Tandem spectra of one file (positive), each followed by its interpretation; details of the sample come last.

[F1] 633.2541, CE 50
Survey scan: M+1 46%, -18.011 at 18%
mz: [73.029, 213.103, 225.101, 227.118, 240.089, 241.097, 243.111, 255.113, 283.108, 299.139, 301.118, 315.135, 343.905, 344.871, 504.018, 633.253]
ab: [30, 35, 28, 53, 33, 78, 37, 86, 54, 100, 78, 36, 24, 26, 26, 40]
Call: Tentative composition C33H37N4O9+. This spectrum alone may not be enough to confirm it. RT 50 s.
Annotated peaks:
- 633.253 = C33H37N4O9+ (precursor)
- 315.135 = C20H17N3O+•
- 301.118 = C16H17N2O4+
- 299.139 = C17H19N2O3+
- 255.113 = C15H15N2O2+
- 243.111 = C11H17NO5+•
- 241.097 = C14H13N2O2+
- 240.089 = C14H12N2O2+•
- 227.118 = C14H15N2O+
- 225.101 = C14H13N2O+
- 213.103 = C13H13N2O+
- 73.029 = C3H5O2+

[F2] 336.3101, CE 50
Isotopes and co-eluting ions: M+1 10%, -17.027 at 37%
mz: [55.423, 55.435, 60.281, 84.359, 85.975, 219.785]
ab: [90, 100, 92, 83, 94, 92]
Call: The ion is C18H42NO4+. A better scan would help confirm this. Much of the strong signal is not assigned to this ion. RT 50 s.

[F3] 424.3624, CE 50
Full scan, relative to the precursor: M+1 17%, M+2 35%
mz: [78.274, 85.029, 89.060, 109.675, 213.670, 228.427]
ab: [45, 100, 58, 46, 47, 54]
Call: Tentative composition C22H50NO6+. A better scan would help confirm this. Much of the strong signal is not assigned to this ion. RT 50 s.

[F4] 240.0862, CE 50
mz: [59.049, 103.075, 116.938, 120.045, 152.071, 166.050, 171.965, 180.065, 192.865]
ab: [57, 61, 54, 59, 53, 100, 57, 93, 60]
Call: Tentative composition C11H14NO5+. The spectrum may be mixed. RT 51 s.
Chance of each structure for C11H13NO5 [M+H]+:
- monocillinol B, C=C1OC2C=C(C(=O)OC)CC(O)C2NC1=O 11%
- 2-acetamido-4,5-dimethoxybenzoic acid, COc1cc(NC(C)=O)c(C(=O)O)cc1OC 6%
- other 83%
Annotated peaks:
- 180.065 = C9H10NO3+ (C2H4O2 lost)
- 166.050 = C8H8NO3+ (C3H6O2 lost)
- 152.071 = C8H10NO2+ (C3H4O3 lost)
- 120.045 = C7H6NO+ (C4H8O4 lost)
- 103.075 = C5H11O2+ (C6H3NO3 lost)
- 59.049 = C3H7O+ (C8H7NO4 lost)

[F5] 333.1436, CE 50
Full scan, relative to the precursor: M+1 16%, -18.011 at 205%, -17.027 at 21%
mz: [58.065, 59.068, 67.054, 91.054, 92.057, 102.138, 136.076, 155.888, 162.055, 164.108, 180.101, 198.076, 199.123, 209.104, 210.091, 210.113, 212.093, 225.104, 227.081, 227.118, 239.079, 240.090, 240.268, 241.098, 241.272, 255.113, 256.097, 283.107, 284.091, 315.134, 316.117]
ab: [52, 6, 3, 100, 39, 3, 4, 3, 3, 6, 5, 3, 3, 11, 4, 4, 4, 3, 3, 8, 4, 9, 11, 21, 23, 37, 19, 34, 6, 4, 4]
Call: Tentative composition C17H21N2O5+. This ion alone may not settle the call. RT 51 s.
Annotated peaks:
- 315.134 = C17H19N2O4+ (H2O lost)
- 284.091 = C16H14NO4+ (CH7NO lost)
- 283.107 = C16H15N2O3+ (CH6O2 lost)
- 256.097 = C15H14NO3+ (C2H7NO2 lost)
- 255.113 = C15H15N2O2+ (C2H6O3 lost)
- 227.118 = C14H15N2O+ (C3H6O4 lost)
- 210.091 = C14H12NO+ (C3H9NO4 lost)
- 209.104 = C11H15NO3+•
- 180.101 = C10H14NO2+ (C7H7NO3 lost)
- 91.054 = C7H7+
- 58.065 = C3H8N+

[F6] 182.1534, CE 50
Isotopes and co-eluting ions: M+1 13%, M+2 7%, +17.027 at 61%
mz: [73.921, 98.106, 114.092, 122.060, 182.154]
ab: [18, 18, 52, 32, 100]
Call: C11H20NO+; most likely C11H19NO as [M+H]+. No structure assigned. RT 51 s.

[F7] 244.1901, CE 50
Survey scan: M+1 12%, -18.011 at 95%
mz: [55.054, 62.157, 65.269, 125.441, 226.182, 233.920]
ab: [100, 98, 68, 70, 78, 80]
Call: Tentative composition C13H26NO3+. Much of the strong signal is not assigned to this ion. RT 51 s.

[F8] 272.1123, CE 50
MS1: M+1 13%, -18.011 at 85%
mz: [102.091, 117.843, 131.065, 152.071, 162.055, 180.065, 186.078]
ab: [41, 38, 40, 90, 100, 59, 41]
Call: C12H18NO6+; most likely C12H17NO6 as [M+H]+. No structure assigned. A better scan would help confirm this. RT 51 s.
Annotated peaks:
- 180.065 = C9H10NO3+ (C3H8O3 lost)
- 162.055 = C9H8NO2+ (C3H10O4 lost)
- 152.071 = C8H10NO2+ (C4H8O4 lost)
- 102.091 = C5H12NO+ (C7H6O5 lost)

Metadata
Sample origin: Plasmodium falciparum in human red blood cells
Mass spectrometer: Thermo Orbitrap Exploris 240
Material: red blood cells
Health: infected
Dose: 41 µM
Strain: PfD7-GFP
Time: 12 h
Sample: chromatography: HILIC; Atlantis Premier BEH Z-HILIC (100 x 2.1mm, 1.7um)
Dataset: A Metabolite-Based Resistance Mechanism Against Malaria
